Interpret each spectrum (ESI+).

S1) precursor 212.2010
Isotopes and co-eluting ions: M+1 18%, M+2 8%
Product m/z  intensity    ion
55.056       0.088
58.066       0.138        C3H8N+ loss of C10H18O
60.999       0.082
63.082       0.094
71.086       0.080        C5H11+ loss of C8H15NO
72.082       0.289        C4H10N+ loss of C9H16O
84.081       0.097        C5H10N+ loss of C8H16O
86.097       0.118        C5H12N+ loss of C8H14O
88.113       0.125        C5H14N+ loss of C8H12O
92.077       0.156
100.113      0.200        C6H14N+ loss of C7H12O
113.108      0.127
114.092      0.349        C6H12NO+ loss of C7H14
123.117      0.105        C9H15+ loss of C4H11NO
134.972      0.219
141.127      0.137        C9H17O+ loss of C4H9N
152.982      0.102
153.139      0.228
154.122      0.106
155.118      0.306
155.155      0.117
169.170      0.109
170.154      1.000        C10H20NO+ loss of C3H6
202.921      0.094
209.201      0.382
210.204      0.124
212.201      0.295        C13H26NO+ precursor
Annotation: C13H26NO+; most likely C13H25NO as [M+H]+. No structure assigned. (p = 0.81). Retention 718 s. Energy setting: 30.

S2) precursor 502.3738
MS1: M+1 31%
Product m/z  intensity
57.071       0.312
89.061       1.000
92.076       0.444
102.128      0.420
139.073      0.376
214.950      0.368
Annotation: Tentative composition C27H52NO7+. A better scan would help confirm this. Retention 718 s. Energy setting: 30.

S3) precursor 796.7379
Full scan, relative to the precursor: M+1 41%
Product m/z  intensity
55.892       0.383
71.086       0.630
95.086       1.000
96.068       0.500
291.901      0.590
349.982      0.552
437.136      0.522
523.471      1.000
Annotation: Tentative composition C49H98NO6+. Retention 720 s. Energy setting: 30.

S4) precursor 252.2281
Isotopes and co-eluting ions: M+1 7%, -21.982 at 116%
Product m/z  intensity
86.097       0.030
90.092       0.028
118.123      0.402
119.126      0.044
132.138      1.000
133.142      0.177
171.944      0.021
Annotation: Small ions: 132.138 C7H18NO+, 118.123 C6H16NO+. Retention 720 s. Energy setting: 30.

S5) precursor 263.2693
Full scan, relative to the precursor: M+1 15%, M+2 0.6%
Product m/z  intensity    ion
86.097       0.030
90.092       0.021
102.128      0.032
118.123      0.027
132.138      1.000        C7H18NO+ loss of C7H17NO
133.142      0.095
146.154      0.143        C8H20NO+ loss of C6H15NO
Annotation: C14H35N2O2+; most likely C7H17NO as [2M+H]+. No structure assigned. Likely class: Organonitrogen compounds. This ion alone may not settle the call. (p = 0.72). Retention 721 s. Energy setting: 30.

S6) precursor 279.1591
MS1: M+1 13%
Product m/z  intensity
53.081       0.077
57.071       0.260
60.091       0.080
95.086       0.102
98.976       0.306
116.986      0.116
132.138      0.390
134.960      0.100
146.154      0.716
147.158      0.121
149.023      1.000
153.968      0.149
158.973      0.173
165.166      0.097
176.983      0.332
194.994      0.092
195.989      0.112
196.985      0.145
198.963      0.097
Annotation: Tentatively Dibutyl phthalate, CCCCOC(=O)c1ccccc1C(=O)OCCCC or a related isomer (C16H22O4, [M+H]+). Some main peaks are unassigned, so the spectrum may be mixed. Retention 721 s. Energy setting: 30.

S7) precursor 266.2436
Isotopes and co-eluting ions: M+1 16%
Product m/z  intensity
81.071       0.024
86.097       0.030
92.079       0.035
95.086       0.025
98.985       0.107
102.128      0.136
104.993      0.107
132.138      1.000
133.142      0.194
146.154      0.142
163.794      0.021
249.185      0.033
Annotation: Small ions: 132.138 C7H18NO+, 102.128 C6H16N+. Retention 722 s. Energy setting: 30.

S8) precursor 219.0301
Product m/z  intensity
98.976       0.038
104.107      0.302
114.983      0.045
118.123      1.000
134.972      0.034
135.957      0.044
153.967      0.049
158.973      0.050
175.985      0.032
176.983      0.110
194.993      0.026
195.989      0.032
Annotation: Not annotated. The spectrum may be mixed. Retention 722 s. Energy setting: 30.

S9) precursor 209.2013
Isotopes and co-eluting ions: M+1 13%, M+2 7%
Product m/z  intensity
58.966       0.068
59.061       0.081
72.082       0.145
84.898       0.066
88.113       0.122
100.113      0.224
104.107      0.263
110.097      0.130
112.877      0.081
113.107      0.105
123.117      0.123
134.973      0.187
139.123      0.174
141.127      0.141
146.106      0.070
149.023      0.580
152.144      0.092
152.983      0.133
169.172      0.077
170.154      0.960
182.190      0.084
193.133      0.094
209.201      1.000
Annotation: Tentative composition C13H25N2+. This spectrum alone may not be enough to confirm it. Some main peaks are unassigned, so the spectrum may be mixed. Retention 723 s. Energy setting: 30.

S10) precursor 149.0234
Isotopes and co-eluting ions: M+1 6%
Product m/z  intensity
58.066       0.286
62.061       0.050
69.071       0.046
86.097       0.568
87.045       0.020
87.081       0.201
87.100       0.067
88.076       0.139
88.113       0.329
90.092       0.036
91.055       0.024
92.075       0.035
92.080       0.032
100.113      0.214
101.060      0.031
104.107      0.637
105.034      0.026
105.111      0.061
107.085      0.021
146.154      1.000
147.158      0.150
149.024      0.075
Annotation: Unknown. Retention 723 s. Energy setting: 30.

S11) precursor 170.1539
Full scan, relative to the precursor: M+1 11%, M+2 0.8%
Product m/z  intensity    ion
55.055       0.063        C4H7+ loss of C6H13NO
56.050       0.028        C3H6N+ loss of C7H14O
57.071       0.060        C4H9+ loss of C6H11NO
58.066       0.028        C3H8N+ loss of C7H12O
69.071       0.027        C5H9+ loss of C5H11NO
70.066       0.085        C4H8N+ loss of C6H12O
71.086       0.411        C5H11+ loss of C5H9NO
72.045       0.034        C3H6NO+ loss of C7H14
72.082       0.433        C4H10N+ loss of C6H10O
83.086       0.218        C6H11+ loss of C4H9NO
84.081       0.181        C5H10N+ loss of C5H10O
86.097       0.509        C5H12N+ loss of C5H8O
87.100       0.028
89.072       0.029
98.097       0.052        C6H12N+ loss of C4H8O
99.092       0.033
100.113      0.442        C6H14N+ loss of C4H6O
101.116      0.030
110.097      0.270        C7H12N+ loss of C3H8O
111.092      0.079
112.112      0.036        C7H14N+ loss of C3H6O
113.108      0.027
123.117      0.569        C9H15+ loss of CH5NO
124.120      0.075
141.127      0.659        C9H17O+ loss of CH3N
142.131      0.061
167.154      0.026
170.154      1.000        C10H20NO+ precursor
Annotation: C10H20NO+; most likely C10H19NO as [M+H]+. No structure assigned. (p = 0.84). Retention 723 s. Energy setting: 30.

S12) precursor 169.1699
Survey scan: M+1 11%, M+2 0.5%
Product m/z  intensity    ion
55.055       0.025        C4H7+ loss of C6H14N2
56.050       0.011        C3H6N+ loss of C7H15N
57.071       0.025        C4H9+ loss of C6H12N2
58.066       0.011
69.071       0.009
70.066       0.031        C4H8N+ loss of C6H13N
71.086       0.158        C5H11+ loss of C5H10N2
72.045       0.020
72.082       0.170        C4H10N+ loss of C6H11N
81.070       0.011        C6H9+ loss of C4H12N2
83.086       0.071        C6H11+ loss of C4H10N2
84.081       0.075        C5H10N+ loss of C5H11N
86.097       0.216        C5H12N+ loss of C5H9N
87.100       0.016
89.072       0.013
98.097       0.020        C6H12N+ loss of C4H9N
99.092       0.012        C5H11N2+ loss of C5H10
100.113      0.178        C6H14N+ loss of C4H7N
101.116      0.012
110.097      0.111        C7H12N+ loss of C3H9N
111.092      0.042        C6H11N2+ loss of C4H10
112.112      0.012        C7H14N+ loss of C3H7N
123.117      0.225        C9H15+ loss of CH6N2
124.120      0.020
141.127      0.273
142.131      0.029
167.154      0.026
169.170      1.000        C10H21N2+ precursor
Annotation: Tentative composition C10H21N2+. (p = 0.56). Retention 725 s. Energy setting: 30.

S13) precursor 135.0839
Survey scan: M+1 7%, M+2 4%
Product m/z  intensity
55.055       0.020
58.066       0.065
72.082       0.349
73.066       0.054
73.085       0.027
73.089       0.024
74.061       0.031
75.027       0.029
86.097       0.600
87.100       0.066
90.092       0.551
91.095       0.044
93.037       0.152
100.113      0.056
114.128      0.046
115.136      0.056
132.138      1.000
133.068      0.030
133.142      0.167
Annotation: Precursor loses C3H6 to 93.037. Small ions: 73.066 C4H9O+, 72.082 C4H10N+. Retention 725 s. Energy setting: 30.

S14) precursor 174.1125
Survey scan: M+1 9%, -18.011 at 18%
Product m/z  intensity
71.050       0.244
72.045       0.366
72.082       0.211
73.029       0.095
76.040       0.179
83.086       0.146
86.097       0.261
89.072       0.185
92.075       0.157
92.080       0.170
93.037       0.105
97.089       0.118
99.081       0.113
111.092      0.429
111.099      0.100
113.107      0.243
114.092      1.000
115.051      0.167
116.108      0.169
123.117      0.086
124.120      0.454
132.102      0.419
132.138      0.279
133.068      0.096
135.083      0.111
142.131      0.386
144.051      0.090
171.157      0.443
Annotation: C8H16NO3+; most likely C8H15NO3 as [M+H]+. No structure assigned. Retention 725 s. Energy setting: 30.

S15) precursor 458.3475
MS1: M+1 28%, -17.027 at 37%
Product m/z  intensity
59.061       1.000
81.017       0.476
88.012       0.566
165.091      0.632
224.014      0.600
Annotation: Tentative composition C25H48NO6+. A better scan would help confirm this. Some main peaks are unassigned, so the spectrum may be mixed. Retention 725 s. Energy setting: 30.

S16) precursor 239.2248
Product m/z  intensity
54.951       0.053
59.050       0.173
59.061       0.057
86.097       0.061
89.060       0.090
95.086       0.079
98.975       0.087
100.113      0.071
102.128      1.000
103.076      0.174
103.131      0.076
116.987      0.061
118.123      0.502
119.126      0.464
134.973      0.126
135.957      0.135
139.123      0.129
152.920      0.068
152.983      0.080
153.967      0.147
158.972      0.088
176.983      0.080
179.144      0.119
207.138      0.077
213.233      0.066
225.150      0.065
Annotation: Small ions: 139.123 C8H15N2+, 102.128 C6H16N+, 86.097 C5H12N+. Retention 725 s. Energy setting: 30.

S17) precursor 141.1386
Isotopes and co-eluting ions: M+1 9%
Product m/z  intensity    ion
55.055       0.014
56.050       0.092        C3H6N+ loss of C5H11N
57.071       0.036        C4H9+ loss of C4H8N2
58.066       0.490        C3H8N+ loss of C5H9N
59.069       0.017
60.082       0.012
67.055       0.012
70.066       0.041        C4H8N+ loss of C4H9N
72.082       0.192        C4H10N+ loss of C4H7N
73.085       0.011
82.066       0.012
84.081       0.124        C5H10N+ loss of C3H7N
85.085       0.010
86.097       0.028        C5H12N+ loss of C3H5N
100.112      0.010
102.128      0.080        C6H16N+ loss of C2HN
113.096      0.013
124.112      0.022        C8H14N+ loss of NH3
139.123      0.023
141.139      1.000        C8H17N2+ precursor
Annotation: C8H17N2+; most likely C8H16N2 as [M+H]+. No structure assigned. (p = 0.72). Retention 726 s. Energy setting: 30.

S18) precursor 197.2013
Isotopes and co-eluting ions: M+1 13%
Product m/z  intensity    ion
55.055       0.011        C4H7+ loss of C8H18N2
57.071       0.011        C4H9+ loss of C8H16N2
58.066       0.022        C3H8N+ loss of C9H17N
71.086       0.233        C5H11+ loss of C7H14N2
72.081       0.021        C4H10N+ loss of C8H15N
72.090       0.012
74.097       0.013        C4H12N+ loss of C8H13N
83.086       0.020        C6H11+ loss of C6H14N2
86.097       0.012        C5H12N+ loss of C7H13N
96.081       0.010        C6H10N+ loss of C6H15N
98.097       0.142        C6H12N+ loss of C6H13N
100.113      0.207        C6H14N+ loss of C6H11N
101.116      0.013
112.112      0.011        C7H14N+ loss of C5H11N
113.107      0.013        C6H13N2+ loss of C6H12
114.983      0.022
116.972      0.015
127.123      0.132        C7H15N2+ loss of C5H10
138.128      0.038        C9H16N+ loss of C3H9N
139.123      0.027        C8H15N2+ loss of C4H10
141.139      0.018        C8H17N2+ loss of C4H8
155.154      0.041        C9H19N2+ loss of C3H6
156.138      0.020
158.972      0.017
175.985      0.019
176.983      0.026
195.186      0.019
197.201      1.000        C12H25N2+ precursor
Annotation: C12H25N2+; most likely C12H24N2 as [M+H]+. No structure assigned. (p = 0.80). Retention 727 s. Energy setting: 30.

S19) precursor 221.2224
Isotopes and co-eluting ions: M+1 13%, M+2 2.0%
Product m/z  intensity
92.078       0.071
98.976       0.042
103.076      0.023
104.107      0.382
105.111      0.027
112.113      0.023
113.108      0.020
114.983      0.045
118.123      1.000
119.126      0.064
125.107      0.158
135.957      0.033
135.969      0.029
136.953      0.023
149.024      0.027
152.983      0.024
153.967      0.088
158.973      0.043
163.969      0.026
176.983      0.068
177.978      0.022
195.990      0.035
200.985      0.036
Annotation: Small ions: 118.123 C6H16NO+, 104.107 C5H14NO+. Retention 727 s. Energy setting: 30.

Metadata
Species: Homo sapiens
Acquired on: Thermo Q Exactive Orbitrap
Study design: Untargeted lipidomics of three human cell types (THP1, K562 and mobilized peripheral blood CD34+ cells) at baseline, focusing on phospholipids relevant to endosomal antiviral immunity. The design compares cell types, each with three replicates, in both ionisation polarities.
Strain: mobilized peripheral blood CD34+ cells
Material: cultured cells
This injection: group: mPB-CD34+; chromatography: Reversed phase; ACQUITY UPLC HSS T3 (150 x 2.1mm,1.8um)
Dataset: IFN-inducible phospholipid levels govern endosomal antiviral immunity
